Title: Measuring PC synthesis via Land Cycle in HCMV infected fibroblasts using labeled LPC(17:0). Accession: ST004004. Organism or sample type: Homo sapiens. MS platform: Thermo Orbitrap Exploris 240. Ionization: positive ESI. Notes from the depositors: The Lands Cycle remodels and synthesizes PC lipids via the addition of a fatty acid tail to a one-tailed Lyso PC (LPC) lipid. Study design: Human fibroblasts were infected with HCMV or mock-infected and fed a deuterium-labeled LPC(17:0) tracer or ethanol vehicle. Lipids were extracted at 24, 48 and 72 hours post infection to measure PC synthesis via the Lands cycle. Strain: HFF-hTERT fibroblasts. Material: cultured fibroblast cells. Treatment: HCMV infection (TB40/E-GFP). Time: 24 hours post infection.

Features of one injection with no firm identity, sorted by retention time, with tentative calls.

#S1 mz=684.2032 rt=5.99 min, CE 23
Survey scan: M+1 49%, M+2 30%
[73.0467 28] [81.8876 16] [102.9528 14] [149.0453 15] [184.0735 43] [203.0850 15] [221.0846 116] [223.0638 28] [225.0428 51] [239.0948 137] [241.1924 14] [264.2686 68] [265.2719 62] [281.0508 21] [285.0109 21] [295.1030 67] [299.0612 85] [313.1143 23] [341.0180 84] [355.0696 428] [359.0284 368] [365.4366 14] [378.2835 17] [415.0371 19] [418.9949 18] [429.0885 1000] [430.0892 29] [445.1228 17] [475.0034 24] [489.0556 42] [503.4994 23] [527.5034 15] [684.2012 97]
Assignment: Reads as siloxane background ion. (p = 0.95)

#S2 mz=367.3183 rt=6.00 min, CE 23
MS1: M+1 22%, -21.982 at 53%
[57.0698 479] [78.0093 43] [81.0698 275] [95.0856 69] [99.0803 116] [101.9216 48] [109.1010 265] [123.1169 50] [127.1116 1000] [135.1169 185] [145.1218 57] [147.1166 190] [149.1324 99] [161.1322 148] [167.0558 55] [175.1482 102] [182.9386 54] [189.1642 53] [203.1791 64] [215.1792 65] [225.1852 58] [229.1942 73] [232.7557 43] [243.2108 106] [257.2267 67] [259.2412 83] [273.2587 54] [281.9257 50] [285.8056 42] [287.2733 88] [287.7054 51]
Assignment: Tentative composition C21H44NaO3+. Another ion of the same compound would help confirm this. (p = 0.81).
Peaks:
- 149.1324 C11H17+
- 145.1218 C8H17O2+
- 135.1169 C10H15+
- 127.1116 C8H15O+
- 123.1169 C9H15+
- 109.1010 C8H13+
- 99.0803 C6H11O+
- 95.0856 C7H11+
- 81.0698 C6H9+
- 57.0698 C4H9+

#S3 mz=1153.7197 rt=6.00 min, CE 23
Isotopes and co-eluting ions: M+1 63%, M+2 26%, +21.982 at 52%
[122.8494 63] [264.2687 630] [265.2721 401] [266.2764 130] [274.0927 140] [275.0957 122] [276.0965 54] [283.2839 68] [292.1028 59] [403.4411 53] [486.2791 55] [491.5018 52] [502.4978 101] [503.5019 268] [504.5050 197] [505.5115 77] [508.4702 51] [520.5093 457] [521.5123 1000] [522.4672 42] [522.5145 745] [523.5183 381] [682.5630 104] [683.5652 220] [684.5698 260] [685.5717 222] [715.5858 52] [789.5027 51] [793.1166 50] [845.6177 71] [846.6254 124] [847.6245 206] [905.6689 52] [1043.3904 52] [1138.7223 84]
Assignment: Ion formula C57H105N2O21+; adduct and structure open. Some main peaks are unassigned, so the spectrum may be mixed.
